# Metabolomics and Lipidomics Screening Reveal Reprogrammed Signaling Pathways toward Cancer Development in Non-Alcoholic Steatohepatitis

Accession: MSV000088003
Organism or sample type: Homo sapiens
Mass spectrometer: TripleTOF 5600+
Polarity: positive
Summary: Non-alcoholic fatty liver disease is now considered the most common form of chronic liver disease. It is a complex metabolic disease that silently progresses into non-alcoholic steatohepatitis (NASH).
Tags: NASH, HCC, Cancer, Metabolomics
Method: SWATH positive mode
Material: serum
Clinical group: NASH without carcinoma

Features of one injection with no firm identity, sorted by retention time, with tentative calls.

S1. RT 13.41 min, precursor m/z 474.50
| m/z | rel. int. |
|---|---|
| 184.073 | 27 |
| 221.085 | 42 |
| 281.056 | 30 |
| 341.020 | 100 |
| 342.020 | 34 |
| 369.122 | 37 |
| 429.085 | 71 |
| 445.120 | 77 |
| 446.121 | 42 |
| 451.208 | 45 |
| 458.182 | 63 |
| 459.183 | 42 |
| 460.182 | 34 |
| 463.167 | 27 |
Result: Likely siloxane background ion. A better scan would help confirm this.

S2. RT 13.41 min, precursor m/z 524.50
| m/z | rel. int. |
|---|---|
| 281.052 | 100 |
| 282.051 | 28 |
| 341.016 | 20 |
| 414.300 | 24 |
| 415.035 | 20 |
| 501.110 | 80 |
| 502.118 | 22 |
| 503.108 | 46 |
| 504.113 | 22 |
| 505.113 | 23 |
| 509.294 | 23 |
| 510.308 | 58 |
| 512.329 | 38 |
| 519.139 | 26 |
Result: Likely siloxane background ion. A better scan would help confirm this.

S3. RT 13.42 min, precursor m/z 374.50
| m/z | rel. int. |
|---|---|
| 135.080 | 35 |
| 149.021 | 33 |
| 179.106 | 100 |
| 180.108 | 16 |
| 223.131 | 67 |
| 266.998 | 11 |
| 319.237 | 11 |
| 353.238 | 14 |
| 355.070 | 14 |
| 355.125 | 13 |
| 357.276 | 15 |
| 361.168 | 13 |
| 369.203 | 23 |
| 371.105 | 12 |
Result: Likely siloxane background ion. A better scan would help confirm this.

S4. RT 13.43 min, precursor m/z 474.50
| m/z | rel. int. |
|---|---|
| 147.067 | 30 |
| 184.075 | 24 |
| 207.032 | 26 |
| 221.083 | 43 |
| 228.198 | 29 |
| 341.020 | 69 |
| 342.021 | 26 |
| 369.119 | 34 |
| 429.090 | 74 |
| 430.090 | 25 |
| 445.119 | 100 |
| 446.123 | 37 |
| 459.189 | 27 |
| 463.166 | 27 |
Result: Likely siloxane background ion. A better scan would help confirm this.

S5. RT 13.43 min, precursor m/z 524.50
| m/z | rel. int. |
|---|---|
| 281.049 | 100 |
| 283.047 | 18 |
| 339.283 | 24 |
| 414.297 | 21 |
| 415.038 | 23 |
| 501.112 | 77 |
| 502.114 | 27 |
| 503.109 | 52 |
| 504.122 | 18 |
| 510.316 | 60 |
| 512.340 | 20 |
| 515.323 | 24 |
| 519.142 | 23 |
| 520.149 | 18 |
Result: Likely siloxane background ion. A better scan would help confirm this.

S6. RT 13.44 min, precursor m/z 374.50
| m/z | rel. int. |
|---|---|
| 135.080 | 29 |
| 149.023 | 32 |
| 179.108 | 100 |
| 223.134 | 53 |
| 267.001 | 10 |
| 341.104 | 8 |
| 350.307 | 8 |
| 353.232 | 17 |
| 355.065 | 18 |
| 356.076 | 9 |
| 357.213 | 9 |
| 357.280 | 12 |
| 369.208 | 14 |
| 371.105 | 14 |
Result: Likely siloxane background ion. A better scan would help confirm this.

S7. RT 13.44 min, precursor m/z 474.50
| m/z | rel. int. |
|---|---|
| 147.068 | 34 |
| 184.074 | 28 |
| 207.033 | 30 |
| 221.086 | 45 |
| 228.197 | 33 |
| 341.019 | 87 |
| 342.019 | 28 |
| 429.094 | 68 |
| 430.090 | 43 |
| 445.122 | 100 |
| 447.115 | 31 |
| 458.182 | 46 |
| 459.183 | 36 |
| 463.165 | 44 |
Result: Likely siloxane background ion. A better scan would help confirm this.

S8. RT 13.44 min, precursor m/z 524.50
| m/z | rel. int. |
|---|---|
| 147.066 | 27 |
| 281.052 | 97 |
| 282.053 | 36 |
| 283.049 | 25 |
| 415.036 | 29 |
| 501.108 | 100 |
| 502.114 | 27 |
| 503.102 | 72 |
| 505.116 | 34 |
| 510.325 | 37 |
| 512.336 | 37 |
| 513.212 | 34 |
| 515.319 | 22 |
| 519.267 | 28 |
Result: Likely siloxane background ion. A better scan would help confirm this.

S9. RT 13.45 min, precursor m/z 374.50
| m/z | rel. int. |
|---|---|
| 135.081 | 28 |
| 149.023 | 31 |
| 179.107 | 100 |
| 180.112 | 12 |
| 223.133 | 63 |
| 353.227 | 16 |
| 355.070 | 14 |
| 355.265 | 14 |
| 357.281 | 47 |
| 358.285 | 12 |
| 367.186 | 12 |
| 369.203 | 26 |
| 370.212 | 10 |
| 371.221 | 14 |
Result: Likely siloxane background ion. A better scan would help confirm this.

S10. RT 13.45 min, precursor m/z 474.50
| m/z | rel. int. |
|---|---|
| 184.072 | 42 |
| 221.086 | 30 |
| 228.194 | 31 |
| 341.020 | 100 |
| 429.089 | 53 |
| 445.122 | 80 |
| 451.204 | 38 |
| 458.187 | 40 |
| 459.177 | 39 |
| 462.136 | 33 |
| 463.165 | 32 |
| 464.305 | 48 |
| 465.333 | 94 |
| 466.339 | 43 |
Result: Likely siloxane background ion. A better scan would help confirm this.

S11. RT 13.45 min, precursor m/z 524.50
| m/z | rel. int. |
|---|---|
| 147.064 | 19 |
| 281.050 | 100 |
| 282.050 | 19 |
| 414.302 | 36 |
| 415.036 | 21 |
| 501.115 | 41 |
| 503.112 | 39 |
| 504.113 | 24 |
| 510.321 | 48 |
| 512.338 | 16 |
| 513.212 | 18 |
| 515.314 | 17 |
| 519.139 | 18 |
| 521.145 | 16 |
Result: Likely siloxane background ion. A better scan would help confirm this.

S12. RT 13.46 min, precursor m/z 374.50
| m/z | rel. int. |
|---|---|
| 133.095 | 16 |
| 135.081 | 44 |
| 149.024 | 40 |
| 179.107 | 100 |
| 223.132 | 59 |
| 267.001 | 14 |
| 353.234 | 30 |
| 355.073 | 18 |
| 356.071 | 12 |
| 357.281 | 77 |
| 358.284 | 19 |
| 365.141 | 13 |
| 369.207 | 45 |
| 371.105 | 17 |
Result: Likely siloxane background ion. A better scan would help confirm this.

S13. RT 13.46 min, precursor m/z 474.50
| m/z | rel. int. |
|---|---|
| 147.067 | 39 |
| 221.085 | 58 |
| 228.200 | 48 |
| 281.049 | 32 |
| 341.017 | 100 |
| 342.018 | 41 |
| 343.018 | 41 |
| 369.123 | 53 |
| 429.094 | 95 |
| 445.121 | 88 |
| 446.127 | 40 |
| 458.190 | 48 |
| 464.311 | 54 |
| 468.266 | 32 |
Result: Likely siloxane background ion. A better scan would help confirm this.

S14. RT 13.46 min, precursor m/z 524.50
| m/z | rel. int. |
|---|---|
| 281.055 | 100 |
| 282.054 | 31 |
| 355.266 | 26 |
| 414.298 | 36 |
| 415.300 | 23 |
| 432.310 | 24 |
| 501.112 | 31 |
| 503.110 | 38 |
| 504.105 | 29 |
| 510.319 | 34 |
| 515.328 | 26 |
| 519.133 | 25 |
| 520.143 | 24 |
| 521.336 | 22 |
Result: Likely siloxane background ion. A better scan would help confirm this.

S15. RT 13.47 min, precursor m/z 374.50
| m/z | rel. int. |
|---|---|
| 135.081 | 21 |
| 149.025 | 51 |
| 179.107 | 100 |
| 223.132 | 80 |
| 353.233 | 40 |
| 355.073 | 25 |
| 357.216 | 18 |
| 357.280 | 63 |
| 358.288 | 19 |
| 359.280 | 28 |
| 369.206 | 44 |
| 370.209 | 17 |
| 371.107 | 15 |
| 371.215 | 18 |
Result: Likely siloxane background ion. A better scan would help confirm this.

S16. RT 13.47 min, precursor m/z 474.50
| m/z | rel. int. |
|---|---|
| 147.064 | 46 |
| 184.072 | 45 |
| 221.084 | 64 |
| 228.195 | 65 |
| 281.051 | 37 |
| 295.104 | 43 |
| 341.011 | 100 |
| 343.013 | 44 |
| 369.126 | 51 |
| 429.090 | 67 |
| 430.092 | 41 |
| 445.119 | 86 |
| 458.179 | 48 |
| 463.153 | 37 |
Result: Likely siloxane background ion. A better scan would help confirm this.

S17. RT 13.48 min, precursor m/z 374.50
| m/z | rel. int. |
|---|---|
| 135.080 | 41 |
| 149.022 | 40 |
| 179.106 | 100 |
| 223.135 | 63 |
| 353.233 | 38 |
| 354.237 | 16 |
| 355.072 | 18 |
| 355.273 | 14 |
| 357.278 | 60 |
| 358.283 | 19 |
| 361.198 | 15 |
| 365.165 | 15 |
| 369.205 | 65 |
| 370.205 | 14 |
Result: Likely siloxane background ion. A better scan would help confirm this.

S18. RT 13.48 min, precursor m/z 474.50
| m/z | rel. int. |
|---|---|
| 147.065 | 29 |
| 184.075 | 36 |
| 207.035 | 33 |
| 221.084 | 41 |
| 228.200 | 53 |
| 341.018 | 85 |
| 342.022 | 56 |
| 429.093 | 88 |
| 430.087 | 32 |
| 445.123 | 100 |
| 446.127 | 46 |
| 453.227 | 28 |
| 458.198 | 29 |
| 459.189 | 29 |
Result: Likely siloxane background ion. A better scan would help confirm this.

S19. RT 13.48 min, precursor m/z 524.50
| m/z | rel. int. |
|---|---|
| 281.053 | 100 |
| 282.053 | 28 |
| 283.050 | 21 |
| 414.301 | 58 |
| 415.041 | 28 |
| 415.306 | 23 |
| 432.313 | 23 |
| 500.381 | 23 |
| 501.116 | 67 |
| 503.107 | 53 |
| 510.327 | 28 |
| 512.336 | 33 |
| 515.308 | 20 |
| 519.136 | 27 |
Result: Likely siloxane background ion. A better scan would help confirm this.

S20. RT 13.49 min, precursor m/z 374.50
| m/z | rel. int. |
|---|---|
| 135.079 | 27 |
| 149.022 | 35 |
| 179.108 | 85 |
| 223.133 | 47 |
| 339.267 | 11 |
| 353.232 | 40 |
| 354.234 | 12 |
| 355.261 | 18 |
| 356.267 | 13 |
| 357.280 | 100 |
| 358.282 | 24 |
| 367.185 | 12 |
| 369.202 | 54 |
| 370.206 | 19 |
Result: Likely siloxane background ion. A better scan would help confirm this.

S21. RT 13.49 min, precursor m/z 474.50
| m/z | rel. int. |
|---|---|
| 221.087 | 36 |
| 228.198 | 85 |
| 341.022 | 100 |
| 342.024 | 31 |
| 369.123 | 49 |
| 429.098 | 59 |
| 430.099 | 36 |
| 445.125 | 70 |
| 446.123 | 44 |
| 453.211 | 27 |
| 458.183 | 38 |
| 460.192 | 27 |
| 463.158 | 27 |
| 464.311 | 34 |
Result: Likely siloxane background ion. A better scan would help confirm this.

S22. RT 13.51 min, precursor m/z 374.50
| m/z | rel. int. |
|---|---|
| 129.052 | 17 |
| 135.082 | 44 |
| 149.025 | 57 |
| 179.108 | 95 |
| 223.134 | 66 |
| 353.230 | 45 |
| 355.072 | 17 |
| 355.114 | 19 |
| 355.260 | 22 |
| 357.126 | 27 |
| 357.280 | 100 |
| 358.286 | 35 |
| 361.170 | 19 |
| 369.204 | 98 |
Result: Likely siloxane background ion. A better scan would help confirm this.

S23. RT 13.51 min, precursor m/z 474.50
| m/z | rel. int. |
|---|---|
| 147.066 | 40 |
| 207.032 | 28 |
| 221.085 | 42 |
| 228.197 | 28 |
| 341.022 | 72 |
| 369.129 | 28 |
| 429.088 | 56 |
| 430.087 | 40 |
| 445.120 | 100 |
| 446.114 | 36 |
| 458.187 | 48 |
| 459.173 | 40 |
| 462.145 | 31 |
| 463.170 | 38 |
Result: Likely siloxane background ion. A better scan would help confirm this.

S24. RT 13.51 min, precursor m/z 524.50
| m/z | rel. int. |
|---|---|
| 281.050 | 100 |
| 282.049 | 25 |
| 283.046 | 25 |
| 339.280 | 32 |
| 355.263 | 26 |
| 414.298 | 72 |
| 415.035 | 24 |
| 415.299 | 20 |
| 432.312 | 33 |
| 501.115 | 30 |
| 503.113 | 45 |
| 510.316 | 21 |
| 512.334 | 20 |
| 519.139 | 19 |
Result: Likely siloxane background ion. A better scan would help confirm this.

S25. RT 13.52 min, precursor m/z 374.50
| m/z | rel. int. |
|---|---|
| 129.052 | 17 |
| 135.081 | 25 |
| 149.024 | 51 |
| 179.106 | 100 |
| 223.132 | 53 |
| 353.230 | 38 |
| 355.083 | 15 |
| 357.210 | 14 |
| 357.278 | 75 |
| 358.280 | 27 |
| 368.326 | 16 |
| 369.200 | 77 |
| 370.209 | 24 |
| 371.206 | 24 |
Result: Likely siloxane background ion. A better scan would help confirm this.

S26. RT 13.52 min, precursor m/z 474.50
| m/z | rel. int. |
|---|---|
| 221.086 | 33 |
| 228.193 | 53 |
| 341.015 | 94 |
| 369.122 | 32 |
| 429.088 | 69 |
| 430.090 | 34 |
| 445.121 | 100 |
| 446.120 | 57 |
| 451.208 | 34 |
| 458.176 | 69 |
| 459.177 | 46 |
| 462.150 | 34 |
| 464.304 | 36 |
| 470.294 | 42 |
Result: Likely siloxane background ion. A better scan would help confirm this.

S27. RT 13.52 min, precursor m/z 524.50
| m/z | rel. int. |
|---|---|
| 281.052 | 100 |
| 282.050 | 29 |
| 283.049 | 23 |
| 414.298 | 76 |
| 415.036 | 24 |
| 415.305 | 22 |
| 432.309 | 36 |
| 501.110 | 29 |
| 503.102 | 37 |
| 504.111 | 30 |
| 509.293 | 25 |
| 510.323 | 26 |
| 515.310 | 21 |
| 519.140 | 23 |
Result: Likely siloxane background ion. A better scan would help confirm this.

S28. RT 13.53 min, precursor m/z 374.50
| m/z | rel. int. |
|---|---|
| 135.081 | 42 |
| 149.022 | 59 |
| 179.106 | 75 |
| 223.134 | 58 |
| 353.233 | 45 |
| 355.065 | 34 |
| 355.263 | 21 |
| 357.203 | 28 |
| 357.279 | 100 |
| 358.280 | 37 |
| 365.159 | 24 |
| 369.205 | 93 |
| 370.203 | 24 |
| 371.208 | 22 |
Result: Likely siloxane background ion. A better scan would help confirm this.

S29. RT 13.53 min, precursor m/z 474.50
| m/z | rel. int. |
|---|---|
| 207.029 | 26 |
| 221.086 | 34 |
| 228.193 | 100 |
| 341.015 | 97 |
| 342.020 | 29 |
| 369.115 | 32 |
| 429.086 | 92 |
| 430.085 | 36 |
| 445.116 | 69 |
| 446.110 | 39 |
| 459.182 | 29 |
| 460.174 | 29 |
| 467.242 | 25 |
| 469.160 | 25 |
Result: Likely siloxane background ion. A better scan would help confirm this.
